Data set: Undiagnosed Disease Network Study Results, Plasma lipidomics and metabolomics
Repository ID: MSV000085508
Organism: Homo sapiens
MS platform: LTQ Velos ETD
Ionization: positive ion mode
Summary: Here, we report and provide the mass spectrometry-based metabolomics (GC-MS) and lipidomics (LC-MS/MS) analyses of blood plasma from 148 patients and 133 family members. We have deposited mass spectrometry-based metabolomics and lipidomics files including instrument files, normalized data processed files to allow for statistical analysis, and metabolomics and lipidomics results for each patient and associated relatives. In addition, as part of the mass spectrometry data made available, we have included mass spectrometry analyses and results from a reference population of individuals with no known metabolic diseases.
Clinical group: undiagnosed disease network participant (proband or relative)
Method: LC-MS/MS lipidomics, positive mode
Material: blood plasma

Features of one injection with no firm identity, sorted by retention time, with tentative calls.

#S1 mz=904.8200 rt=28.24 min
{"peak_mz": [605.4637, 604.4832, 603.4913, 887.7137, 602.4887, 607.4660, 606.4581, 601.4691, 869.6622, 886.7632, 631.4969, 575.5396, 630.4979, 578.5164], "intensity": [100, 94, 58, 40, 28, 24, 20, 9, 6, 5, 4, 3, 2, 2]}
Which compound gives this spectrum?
Ion formula probably C57H108NO6+. What was isolated is the M+2 isotope of that ion.

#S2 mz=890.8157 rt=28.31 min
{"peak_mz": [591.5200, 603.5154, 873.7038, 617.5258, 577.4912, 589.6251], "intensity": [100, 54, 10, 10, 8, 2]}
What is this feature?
Ion formula C56H108NO6+; adduct and structure open.

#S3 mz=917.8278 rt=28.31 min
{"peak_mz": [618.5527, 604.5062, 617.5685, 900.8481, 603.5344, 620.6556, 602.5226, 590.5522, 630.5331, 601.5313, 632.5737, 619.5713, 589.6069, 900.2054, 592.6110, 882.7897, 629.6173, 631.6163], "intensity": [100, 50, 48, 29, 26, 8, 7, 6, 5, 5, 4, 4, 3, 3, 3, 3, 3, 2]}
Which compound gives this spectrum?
Ion formula probably C57H109N2O6+. This ion alone may not settle the call.

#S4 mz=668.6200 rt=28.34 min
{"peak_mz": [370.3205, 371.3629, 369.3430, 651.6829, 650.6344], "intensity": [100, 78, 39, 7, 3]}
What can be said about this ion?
Ion formula probably C41H82NO5+. This scan alone may not settle the call.

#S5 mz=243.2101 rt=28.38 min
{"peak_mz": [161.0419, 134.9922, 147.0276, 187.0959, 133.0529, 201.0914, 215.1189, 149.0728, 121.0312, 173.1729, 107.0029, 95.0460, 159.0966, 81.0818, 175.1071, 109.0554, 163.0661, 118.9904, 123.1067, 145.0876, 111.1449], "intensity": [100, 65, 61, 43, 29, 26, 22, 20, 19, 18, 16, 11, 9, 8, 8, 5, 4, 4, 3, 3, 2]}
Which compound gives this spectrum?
Ion formula C18H27+; adduct and structure open. This scan alone may not settle the call. Much of the strong signal is not assigned to this ion.

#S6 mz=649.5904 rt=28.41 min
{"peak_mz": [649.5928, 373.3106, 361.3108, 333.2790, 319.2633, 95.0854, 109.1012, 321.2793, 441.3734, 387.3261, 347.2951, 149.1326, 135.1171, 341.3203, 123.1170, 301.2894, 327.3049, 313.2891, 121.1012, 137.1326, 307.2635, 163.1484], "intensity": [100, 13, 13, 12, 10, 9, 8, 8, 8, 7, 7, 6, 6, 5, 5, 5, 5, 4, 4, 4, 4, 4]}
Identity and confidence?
Fragments: 373.3106 C25H41O2+, 361.3108 C24H41O2+, 333.2790 C22H37O2+, 319.2633 C21H35O2+, 109.1012 C8H13+, 95.0854 C7H11+. Ion formula probably C45H77O2+.

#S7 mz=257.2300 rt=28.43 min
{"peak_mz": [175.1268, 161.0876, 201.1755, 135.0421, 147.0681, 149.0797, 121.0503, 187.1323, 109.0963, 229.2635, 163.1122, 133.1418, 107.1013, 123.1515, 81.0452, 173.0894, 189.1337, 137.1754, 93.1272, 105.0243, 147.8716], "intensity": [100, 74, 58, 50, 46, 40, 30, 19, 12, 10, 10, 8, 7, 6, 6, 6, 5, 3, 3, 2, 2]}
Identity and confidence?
No annotation.

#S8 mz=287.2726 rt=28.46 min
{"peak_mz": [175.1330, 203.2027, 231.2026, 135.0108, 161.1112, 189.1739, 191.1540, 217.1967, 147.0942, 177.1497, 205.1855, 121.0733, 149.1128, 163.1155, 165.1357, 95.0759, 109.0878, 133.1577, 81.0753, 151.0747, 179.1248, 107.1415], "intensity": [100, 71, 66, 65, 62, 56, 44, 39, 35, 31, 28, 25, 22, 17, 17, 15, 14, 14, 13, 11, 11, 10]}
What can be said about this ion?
Ion formula C21H35+; adduct and structure open. This scan alone may not settle the call. Much of the strong signal is not assigned to this ion.

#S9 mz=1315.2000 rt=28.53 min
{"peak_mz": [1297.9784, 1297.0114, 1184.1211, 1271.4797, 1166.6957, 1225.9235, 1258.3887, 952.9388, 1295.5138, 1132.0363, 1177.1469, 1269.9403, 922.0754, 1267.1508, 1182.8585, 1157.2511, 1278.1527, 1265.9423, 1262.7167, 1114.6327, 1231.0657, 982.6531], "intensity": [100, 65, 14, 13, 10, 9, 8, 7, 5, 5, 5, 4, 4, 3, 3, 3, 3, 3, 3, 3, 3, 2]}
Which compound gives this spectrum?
Ion formula C90H156NO4+; adduct and structure open. This ion alone may not settle the call. Much of the strong signal is not assigned to this ion.

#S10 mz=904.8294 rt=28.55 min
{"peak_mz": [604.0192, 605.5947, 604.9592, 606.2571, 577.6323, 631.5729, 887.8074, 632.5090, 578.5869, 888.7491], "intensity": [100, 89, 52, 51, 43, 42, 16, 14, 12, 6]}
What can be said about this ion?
Ion formula C57H110NO6+; adduct and structure open. This scan alone may not settle the call. Much of the strong signal is not assigned to this ion.

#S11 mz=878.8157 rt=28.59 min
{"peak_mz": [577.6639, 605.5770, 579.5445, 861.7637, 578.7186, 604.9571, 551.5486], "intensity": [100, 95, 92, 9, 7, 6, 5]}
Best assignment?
Ion formula probably C55H108NO6+.

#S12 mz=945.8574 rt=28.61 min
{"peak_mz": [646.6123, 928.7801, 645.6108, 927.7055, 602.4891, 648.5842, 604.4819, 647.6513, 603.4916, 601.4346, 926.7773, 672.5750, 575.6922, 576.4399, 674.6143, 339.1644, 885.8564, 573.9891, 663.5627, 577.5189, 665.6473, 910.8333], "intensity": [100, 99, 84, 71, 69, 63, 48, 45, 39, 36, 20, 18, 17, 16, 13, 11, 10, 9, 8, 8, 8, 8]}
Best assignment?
Ion formula probably C59H113N2O6+. This ion alone may not settle the call.

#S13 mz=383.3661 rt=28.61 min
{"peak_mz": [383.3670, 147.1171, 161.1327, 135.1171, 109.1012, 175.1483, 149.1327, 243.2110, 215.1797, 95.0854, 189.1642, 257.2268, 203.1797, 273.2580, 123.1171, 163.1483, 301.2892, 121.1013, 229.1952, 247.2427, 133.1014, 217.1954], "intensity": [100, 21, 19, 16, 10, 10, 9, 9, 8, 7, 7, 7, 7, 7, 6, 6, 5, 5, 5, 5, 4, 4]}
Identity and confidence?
Main product ions: 175.1483 C13H19+, 161.1327 C12H17+, 149.1327 C11H17+, 147.1171 C11H15+, 135.1171 C10H15+, 109.1012 C8H13+. Ion formula C28H47+; adduct and structure open. Likely class: Steroids and steroid derivatives.
Structure candidates, most likely first: Campesterol, CC(C)C(C)CCC(C)C1CCC2C3CC=C4CC(O)CCC4(C)C3CCC12C as [M+H-H2O]+: 30%; 6alpha-hydroxycampestanol, CC(C)C(C)CCC(C)C1CCC2C3CC(O)C4CC(O)CCC4(C)C3CCC12C as [M+H-2H2O]+: 4%; none of these: 66%

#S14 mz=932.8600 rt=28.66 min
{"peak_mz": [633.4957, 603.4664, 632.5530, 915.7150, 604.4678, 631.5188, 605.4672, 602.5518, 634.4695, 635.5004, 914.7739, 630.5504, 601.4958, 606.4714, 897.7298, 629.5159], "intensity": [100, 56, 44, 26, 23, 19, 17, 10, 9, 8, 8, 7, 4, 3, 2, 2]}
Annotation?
Ion formula probably C59H114NO6+. This scan alone may not settle the call. Much of the strong signal is not assigned to this ion.

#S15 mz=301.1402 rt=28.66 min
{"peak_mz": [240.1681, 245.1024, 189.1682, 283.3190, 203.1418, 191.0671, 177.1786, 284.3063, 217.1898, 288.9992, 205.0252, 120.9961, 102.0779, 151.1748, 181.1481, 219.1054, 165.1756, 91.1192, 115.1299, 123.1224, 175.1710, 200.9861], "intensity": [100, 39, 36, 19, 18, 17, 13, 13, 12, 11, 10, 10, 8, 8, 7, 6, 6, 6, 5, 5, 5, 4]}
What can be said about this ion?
Ion formula C16H22NaO4+; adduct and structure open. This scan alone may not settle the call. Much of the strong signal is not assigned to this ion.

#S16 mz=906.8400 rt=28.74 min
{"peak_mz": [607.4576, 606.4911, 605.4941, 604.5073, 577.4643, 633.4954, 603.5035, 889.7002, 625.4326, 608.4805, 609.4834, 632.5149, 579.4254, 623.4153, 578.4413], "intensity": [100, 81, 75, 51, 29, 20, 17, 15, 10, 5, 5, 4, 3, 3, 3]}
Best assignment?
Ion formula probably C57H110NO6+. What was isolated is the M+2 isotope of that ion.

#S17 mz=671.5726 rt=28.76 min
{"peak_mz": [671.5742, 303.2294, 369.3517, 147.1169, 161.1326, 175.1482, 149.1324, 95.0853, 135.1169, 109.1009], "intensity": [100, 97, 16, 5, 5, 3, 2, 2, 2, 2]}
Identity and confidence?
Fragment formulas: 369.3517 C27H45+, 303.2294 C18H32NaO2+. Tentatively the lipid CE 18:2 (C45H76O2, [M+Na]+).

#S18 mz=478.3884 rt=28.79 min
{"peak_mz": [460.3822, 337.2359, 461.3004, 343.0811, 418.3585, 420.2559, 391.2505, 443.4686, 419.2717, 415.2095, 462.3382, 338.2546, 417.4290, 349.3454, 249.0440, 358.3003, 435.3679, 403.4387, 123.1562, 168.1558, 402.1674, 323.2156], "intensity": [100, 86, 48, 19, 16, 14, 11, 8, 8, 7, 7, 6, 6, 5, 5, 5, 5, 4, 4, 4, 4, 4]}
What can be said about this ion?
Ion formula probably C29H52NO4+.

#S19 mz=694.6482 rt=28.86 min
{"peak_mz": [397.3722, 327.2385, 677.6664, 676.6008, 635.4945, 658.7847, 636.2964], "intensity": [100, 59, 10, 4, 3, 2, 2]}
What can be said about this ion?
Ion formula probably C47H84NO2+. This scan alone may not settle the call.

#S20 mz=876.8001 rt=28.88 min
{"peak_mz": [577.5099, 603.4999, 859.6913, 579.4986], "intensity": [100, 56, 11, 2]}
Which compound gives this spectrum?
Ion formula C55H106NO6+; adduct and structure open. This scan alone may not settle the call.

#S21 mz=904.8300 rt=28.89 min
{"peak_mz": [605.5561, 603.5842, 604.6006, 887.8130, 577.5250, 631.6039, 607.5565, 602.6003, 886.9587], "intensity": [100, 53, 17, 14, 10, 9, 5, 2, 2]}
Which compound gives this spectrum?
Ion formula C57H110NO6+; adduct and structure open.

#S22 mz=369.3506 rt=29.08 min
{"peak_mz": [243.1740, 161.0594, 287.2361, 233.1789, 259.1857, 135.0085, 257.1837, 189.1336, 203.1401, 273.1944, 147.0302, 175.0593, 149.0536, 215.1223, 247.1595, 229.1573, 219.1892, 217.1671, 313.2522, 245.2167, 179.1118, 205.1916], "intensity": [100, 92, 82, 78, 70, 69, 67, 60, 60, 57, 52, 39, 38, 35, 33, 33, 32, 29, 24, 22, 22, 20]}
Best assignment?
Ion formula probably C27H45+. This scan alone may not settle the call. Much of the strong signal is not assigned to this ion.
